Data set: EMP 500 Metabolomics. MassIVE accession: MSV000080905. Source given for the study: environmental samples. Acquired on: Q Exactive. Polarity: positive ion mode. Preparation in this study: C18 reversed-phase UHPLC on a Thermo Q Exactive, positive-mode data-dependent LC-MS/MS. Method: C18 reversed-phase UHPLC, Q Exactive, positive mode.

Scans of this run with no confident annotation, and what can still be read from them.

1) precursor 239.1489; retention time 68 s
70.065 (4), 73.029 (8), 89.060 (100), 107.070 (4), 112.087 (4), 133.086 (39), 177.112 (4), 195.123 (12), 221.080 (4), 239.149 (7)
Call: [M+H]+ of C10H22O6, probably pentaethylene glycol, OCCOCCOCCOCCOCCO. Likely class: Organooxygen compounds. Estimated probability 0.85.
Annotated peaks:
  m/z 239.149 C10H23O6+ precursor
  m/z 195.123 C8H19O5+
  m/z 133.086 C6H13O3+
  m/z 89.060 C4H9O2+
  m/z 73.029 C3H5O2+
Possible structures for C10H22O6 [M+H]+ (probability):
  pentaethylene glycol, OCCOCCOCCOCCOCCO: 85%
  other: 15%

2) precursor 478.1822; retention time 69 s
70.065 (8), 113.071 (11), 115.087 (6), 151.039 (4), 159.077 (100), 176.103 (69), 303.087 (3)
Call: Small ions: 159.077 C6H11N2O3+, 115.087 C5H11N2O+, 113.071 C5H9N2O+, 70.065 C4H8N+. Candidate ion formulas, none certain: C22H28N3O9+ (92% of fragment height).

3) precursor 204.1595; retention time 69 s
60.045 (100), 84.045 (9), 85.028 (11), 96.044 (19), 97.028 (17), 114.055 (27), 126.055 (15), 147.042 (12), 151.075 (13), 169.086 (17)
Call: Ion C10H22NO3+, likely [M+H]+ of C10H21NO3; structure open. Estimated probability 0.76.
Annotated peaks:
  m/z 97.028 C5H5O2+
  m/z 96.044 C5H6NO+
  m/z 85.028 C4H5O2+
  m/z 84.045 C4H6NO+
  m/z 60.045 C2H6NO+
Possible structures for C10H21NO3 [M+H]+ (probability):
  CCCCCC(C)NC(CO)C(=O)O: 8%
  other: 92%

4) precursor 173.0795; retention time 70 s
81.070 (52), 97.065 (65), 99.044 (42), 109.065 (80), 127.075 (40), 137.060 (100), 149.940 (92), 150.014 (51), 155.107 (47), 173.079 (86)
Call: Neutral losses: CH2O2 to 127.075. Small ions: 127.075 C7H11O2+, 109.065 C7H9O+, 99.044 C5H7O2+, 97.065 C6H9O+, 81.070 C6H9+.

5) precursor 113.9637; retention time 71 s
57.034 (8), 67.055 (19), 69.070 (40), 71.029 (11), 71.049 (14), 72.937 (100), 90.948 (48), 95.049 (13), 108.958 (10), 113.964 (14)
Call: Likely iron adduct ion: FeC2H4NO+. Estimated probability 0.97.

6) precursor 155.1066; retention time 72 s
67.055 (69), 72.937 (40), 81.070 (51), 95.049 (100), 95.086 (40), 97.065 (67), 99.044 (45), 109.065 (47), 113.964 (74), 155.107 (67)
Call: Ion C9H15O2+, likely [M+H]+ of C9H14O2; structure open. Estimated probability 0.90.
Annotated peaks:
  m/z 155.107 C9H15O2+ precursor
  m/z 109.065 C7H9O+
  m/z 99.044 C5H7O2+
  m/z 97.065 C6H9O+
  m/z 95.086 C7H11+
  m/z 95.049 C6H7O+
  m/z 81.070 C6H9+
  m/z 67.055 C5H7+

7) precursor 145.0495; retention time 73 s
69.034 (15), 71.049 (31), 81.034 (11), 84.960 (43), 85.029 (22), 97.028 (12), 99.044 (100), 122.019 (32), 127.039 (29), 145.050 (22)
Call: Best ion formula, uncertain: C6H9O4+. Estimated probability 0.88.
Annotated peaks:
  m/z 145.050 C6H9O4+ precursor
  m/z 127.039 C6H7O3+
  m/z 99.044 C5H7O2+
  m/z 97.028 C5H5O2+
  m/z 85.029 C4H5O2+
  m/z 81.034 C5H5O+
  m/z 71.049 C4H7O+
  m/z 69.034 C4H5O+

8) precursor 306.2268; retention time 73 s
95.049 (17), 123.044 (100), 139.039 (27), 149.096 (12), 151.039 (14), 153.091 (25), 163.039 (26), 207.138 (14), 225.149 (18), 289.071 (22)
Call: Best ion formula, uncertain: C15H32NO5+. The call may need more than this one scan. Estimated probability 0.57.
Annotated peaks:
  m/z 225.149 C13H21O3+
  m/z 207.138 C13H19O2+
  m/z 153.091 C9H13O2+
  m/z 149.096 C10H13O+
  m/z 139.039 C7H7O3+
  m/z 123.044 C7H7O2+
  m/z 95.049 C6H7O+

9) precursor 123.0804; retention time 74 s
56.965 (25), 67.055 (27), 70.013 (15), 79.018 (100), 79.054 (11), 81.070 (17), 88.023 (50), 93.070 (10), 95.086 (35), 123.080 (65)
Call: Ion C8H11O+, likely [M+H]+ of C8H10O; structure open. Estimated probability 0.84.
Annotated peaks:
  m/z 123.080 C8H11O+ precursor
  m/z 95.086 C7H11+
  m/z 93.070 C7H9+
  m/z 81.070 C6H9+
  m/z 79.054 C6H7+
  m/z 79.018 C5H3O+
  m/z 67.055 C5H7+

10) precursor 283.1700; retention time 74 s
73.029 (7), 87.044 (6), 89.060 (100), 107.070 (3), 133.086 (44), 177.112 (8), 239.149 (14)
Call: Small ions: 133.086 C6H13O3+, 89.060 C4H9O2+, 87.044 C4H7O2+, 73.029 C3H5O2+. Often a marker: 133.086 (polyethylene glycol unit), 89.060 (polyethylene glycol unit); isomers are possible.

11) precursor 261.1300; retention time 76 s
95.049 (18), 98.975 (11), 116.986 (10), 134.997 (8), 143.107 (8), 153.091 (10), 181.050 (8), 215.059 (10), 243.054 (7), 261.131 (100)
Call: Small ions: 95.049 C6H7O+.

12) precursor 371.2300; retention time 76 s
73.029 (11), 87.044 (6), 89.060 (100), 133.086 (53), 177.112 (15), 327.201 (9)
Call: [M+H]+ of C16H34O9; probably Octaethylene glycol, OCCOCCOCCOCCOCCOCCOCCOCCO or a near isomer. Estimated probability 0.77.
Annotated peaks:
  m/z 327.201 C14H31O8+
  m/z 177.112 C8H17O4+
  m/z 133.086 C6H13O3+
  m/z 89.060 C4H9O2+
  m/z 87.044 C4H7O2+
  m/z 73.029 C3H5O2+
Possible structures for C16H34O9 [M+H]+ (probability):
  Octaethylene glycol, OCCOCCOCCOCCOCCOCCOCCOCCO: 46%
  other: 54%

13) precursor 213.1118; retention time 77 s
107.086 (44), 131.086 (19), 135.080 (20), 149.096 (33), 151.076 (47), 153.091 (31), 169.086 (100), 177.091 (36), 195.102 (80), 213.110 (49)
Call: Composition C11H17O4+; not identified further. This scan alone may not settle the call. Estimated probability 0.95.
Annotated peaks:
  m/z 213.110 C11H17O4+ precursor
  m/z 195.102 C11H15O3+
  m/z 177.091 C11H13O2+
  m/z 169.086 C9H13O3+
  m/z 153.091 C9H13O2+
  m/z 151.076 C9H11O2+
  m/z 149.096 C10H13O+
  m/z 135.080 C9H11O+
  m/z 131.086 C10H11+
  m/z 107.086 C8H11+

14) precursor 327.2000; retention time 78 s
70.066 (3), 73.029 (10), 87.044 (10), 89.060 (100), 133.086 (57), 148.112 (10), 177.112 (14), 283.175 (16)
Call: [M+H]+ of C14H30O8, probably heptaethylene glycol, OCCOCCOCCOCCOCCOCCOCCO. Likely class: Organooxygen compounds. Estimated probability 0.74.
Annotated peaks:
  m/z 283.175 C12H27O7+
  m/z 177.112 C8H17O4+
  m/z 133.086 C6H13O3+
  m/z 89.060 C4H9O2+
  m/z 87.044 C4H7O2+
  m/z 73.029 C3H5O2+
Possible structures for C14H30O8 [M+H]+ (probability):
  heptaethylene glycol, OCCOCCOCCOCCOCCOCCOCCO: 74%
  other: 26%

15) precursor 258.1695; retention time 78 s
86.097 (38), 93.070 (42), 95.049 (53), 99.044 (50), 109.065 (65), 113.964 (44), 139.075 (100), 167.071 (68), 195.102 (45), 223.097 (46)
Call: Best ion formula, uncertain: C13H24NO4+. Estimated probability 0.85.
Annotated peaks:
  m/z 195.102 C11H15O3+
  m/z 139.075 C8H11O2+
  m/z 109.065 C7H9O+
  m/z 99.044 C5H7O2+
  m/z 95.049 C6H7O+
  m/z 93.070 C7H9+

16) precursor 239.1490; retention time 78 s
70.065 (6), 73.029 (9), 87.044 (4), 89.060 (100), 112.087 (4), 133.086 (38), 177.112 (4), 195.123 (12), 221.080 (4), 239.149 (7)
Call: [M+H]+ of C10H22O6, probably pentaethylene glycol, OCCOCCOCCOCCOCCO. Likely class: Organooxygen compounds. Estimated probability 0.84.
Annotated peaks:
  m/z 239.149 C10H23O6+ precursor
  m/z 195.123 C8H19O5+
  m/z 177.112 C8H17O4+
  m/z 133.086 C6H13O3+
  m/z 89.060 C4H9O2+
  m/z 73.029 C3H5O2+
Possible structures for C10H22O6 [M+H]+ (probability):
  pentaethylene glycol, OCCOCCOCCOCCOCCO: 84%
  other: 16%

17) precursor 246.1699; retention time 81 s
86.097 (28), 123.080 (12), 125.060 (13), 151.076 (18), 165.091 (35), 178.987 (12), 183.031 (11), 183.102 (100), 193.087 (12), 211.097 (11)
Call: Best ion formula, uncertain: C12H24NO4+. Estimated probability 0.88.
Annotated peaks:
  m/z 183.102 C10H15O3+
  m/z 165.091 C10H13O2+
  m/z 151.076 C9H11O2+
  m/z 125.060 C7H9O2+
  m/z 123.080 C8H11O+

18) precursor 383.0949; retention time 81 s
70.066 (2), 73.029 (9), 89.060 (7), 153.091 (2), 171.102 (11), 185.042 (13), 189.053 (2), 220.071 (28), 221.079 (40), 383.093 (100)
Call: [M+Na]+ of C15H20O10; a weak lead is Benzoic acid + 1O, 2MeO, O-Hex, COc1cc(C(=O)OC2OC(CO)C(O)C(O)C2O)cc(OC)c1O or something close to it. Estimated probability 0.63.
Annotated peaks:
  m/z 383.093 C15H20NaO10+ precursor
  m/z 221.079 C10H14NaO4+
  m/z 220.071 C10H13NaO4+•
  m/z 189.053 C9H10NaO3+
  m/z 185.042 C6H10NaO5+
  m/z 171.102 C9H15O3+
  m/z 153.091 C9H13O2+
  m/z 89.060 C4H9O2+
  m/z 73.029 C3H5O2+

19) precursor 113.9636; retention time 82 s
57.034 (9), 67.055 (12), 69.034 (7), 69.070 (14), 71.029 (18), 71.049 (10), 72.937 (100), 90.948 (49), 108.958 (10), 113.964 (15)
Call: Likely iron adduct ion: FeC2H4NO+. Estimated probability 0.97.

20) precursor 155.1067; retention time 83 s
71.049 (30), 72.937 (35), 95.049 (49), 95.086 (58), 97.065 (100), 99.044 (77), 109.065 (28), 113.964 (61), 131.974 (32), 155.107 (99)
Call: Ion C9H15O2+, likely [M+H]+ of C9H14O2; structure open. Estimated probability 0.86.
Annotated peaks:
  m/z 155.107 C9H15O2+ precursor
  m/z 109.065 C7H9O+
  m/z 99.044 C5H7O2+
  m/z 97.065 C6H9O+
  m/z 95.086 C7H11+
  m/z 95.049 C6H7O+
  m/z 71.049 C4H7O+

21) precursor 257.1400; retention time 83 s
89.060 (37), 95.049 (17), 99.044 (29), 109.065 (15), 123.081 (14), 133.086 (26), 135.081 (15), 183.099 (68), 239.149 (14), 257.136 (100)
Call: Small ions: 135.081 C9H11O+, 133.086 C6H13O3+, 123.081 C8H11O+, 109.065 C7H9O+, 99.044 C5H7O2+, 95.049 C6H7O+, 89.060 C4H9O2+. Often a marker: 133.086 (polyethylene glycol unit), 89.060 (polyethylene glycol unit); isomers are possible.

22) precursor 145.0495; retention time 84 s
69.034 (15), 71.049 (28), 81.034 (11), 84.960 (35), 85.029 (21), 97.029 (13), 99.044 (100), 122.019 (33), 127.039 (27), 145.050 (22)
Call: Best ion formula, uncertain: C6H9O4+. Estimated probability 0.88.
Annotated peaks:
  m/z 145.050 C6H9O4+ precursor
  m/z 127.039 C6H7O3+
  m/z 99.044 C5H7O2+
  m/z 97.029 C5H5O2+
  m/z 85.029 C4H5O2+
  m/z 81.034 C5H5O+
  m/z 71.049 C4H7O+
  m/z 69.034 C4H5O+

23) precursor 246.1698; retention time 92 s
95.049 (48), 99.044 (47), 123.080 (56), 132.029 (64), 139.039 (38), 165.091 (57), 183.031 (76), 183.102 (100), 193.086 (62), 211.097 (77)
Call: Best ion formula, uncertain: C12H24NO4+. Estimated probability 0.78.
Annotated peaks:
  m/z 183.102 C10H15O3+
  m/z 165.091 C10H13O2+
  m/z 123.080 C8H11O+
  m/z 99.044 C5H7O2+
  m/z 95.049 C6H7O+

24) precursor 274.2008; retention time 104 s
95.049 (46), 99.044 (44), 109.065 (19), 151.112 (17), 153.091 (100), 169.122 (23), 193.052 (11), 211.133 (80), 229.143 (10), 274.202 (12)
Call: Ion C14H28NO4+, likely [M+NH4]+ of C14H24O4; structure open. Estimated probability 0.83.
Annotated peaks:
  m/z 274.202 C14H28NO4+ precursor
  m/z 229.143 C12H21O4+
  m/z 211.133 C12H19O3+
  m/z 169.122 C10H17O2+
  m/z 109.065 C7H9O+
  m/z 99.044 C5H7O2+
  m/z 95.049 C6H7O+

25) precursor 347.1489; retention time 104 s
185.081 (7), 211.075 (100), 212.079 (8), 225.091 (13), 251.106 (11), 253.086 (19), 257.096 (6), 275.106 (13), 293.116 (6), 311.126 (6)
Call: [M+H]+ of C19H22O6; a weak lead is Oc1ccc2cc1-c1cc(ccc1O)CC(O)C(O)CC(O)C(O)C2 or something close to it. Estimated probability 0.50.
Annotated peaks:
  m/z 275.106 C19H15O2+
  m/z 257.096 C19H13O+
  m/z 253.086 C16H13O3+
  m/z 251.106 C17H15O2+
  m/z 225.091 C15H13O2+
  m/z 211.075 C14H11O2+
  m/z 185.081 C9H13O4+
Possible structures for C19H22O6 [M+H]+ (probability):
  Oc1ccc2cc1-c1cc(ccc1O)CC(O)C(O)CC(O)C(O)C2: 35%
  Oc1ccc2cc1-c1cc(ccc1O)CC(O)C(O)C(O)CC(O)C2: 11%
  other: 54%

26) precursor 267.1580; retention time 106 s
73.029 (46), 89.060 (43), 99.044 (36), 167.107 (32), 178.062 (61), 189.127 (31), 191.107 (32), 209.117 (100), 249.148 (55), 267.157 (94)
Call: Neutral losses: H2O to 249.148. Candidate ion formulas, none certain: C15H23O4+ (92% of fragment height). Under C15H23O4+: main product ions: 249.148 C15H21O3+, 209.117 C12H17O3+, 191.107 C12H15O2+, 189.127 C13H17O+, 167.107 C10H15O2+, 99.044 C5H7O2+, 73.029 C3H5O2+.

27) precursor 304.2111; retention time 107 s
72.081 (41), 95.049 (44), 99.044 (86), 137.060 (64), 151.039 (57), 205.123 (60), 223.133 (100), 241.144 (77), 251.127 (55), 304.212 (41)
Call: Best ion formula, uncertain: C15H30NO5+. This ion alone may not settle the call. Estimated probability 0.56.
Annotated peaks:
  m/z 304.212 C15H30NO5+ precursor
  m/z 241.144 C13H21O4+
  m/z 223.133 C13H19O3+
  m/z 205.123 C13H17O2+
  m/z 151.039 C8H7O3+
  m/z 137.060 C8H9O2+
  m/z 99.044 C5H7O2+
  m/z 95.049 C6H7O+
  m/z 72.081 C4H10N+

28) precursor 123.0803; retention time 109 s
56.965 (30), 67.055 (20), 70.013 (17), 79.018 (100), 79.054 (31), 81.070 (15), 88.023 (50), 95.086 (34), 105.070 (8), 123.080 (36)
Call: Ion C8H11O+, likely [M+H]+ of C8H10O; structure open. Estimated probability 0.85.
Annotated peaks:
  m/z 123.080 C8H11O+ precursor
  m/z 105.070 C8H9+
  m/z 95.086 C7H11+
  m/z 81.070 C6H9+
  m/z 79.054 C6H7+
  m/z 79.018 C5H3O+
  m/z 67.055 C5H7+

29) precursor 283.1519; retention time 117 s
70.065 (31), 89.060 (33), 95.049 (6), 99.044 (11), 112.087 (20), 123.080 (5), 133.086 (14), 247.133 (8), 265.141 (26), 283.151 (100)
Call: Neutral losses: H2O to 265.141. Small ions: 133.086 C6H13O3+, 112.087 C5H10N3+, 99.044 C5H7O2+, 89.060 C4H9O2+, 70.065 C4H8N+. Often a marker: 133.086 (polyethylene glycol unit), 89.060 (polyethylene glycol unit), 70.065 (proline immonium); isomers are possible.

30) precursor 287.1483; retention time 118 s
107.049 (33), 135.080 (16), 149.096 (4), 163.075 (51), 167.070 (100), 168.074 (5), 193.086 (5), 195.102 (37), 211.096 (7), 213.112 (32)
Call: Ion C14H23O6+, likely [M+H]+ of C14H22O6; structure open. Estimated probability 0.86.
Annotated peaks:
  m/z 213.112 C11H17O4+
  m/z 211.096 C11H15O4+
  m/z 195.102 C11H15O3+
  m/z 193.086 C11H13O3+
  m/z 167.070 C9H11O3+
  m/z 135.080 C9H11O+
  m/z 107.049 C7H7O+
Possible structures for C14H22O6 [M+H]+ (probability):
  COc1cc(CCCO)cc(OC)c1OC(CO)CO: 14%
  other: 86%

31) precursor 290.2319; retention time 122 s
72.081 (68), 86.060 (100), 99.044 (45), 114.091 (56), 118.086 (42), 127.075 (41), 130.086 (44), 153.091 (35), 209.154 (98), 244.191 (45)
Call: Best ion formula, uncertain: C15H32NO4+. This scan alone may not settle the call. Estimated probability 0.84.
Annotated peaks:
  m/z 244.191 C13H26NO3+
  m/z 209.154 C13H21O2+
  m/z 153.091 C9H13O2+
  m/z 127.075 C7H11O2+
  m/z 99.044 C5H7O2+

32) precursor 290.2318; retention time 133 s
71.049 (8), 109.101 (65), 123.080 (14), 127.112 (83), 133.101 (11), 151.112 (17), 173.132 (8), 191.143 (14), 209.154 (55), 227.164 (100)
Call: Ion C15H32NO4+, likely [M+NH4]+ of C15H28O4; structure open. Estimated probability 0.85.
Annotated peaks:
  m/z 227.164 C13H23O3+
  m/z 209.154 C13H21O2+
  m/z 191.143 C13H19O+
  m/z 173.132 C13H17+
  m/z 151.112 C10H15O+
  m/z 133.101 C10H13+
  m/z 127.112 C8H15O+
  m/z 123.080 C8H11O+
  m/z 109.101 C8H13+
  m/z 71.049 C4H7O+

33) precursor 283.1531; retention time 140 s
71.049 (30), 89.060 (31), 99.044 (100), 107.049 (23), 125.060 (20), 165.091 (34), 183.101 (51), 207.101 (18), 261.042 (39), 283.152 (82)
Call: Small ions: 125.060 C7H9O2+, 107.049 C7H7O+, 99.044 C5H7O2+, 89.060 C4H9O2+, 71.049 C4H7O+. Often a marker: 89.060 (polyethylene glycol unit); isomers are possible.

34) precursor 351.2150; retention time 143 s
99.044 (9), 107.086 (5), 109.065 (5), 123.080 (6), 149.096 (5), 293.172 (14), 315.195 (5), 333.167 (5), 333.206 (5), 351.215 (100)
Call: Neutral losses: 2 H2O to 315.195. Small ions: 149.096 C10H13O+, 123.080 C8H11O+, 109.065 C7H9O+, 107.086 C8H11+, 99.044 C5H7O2+.
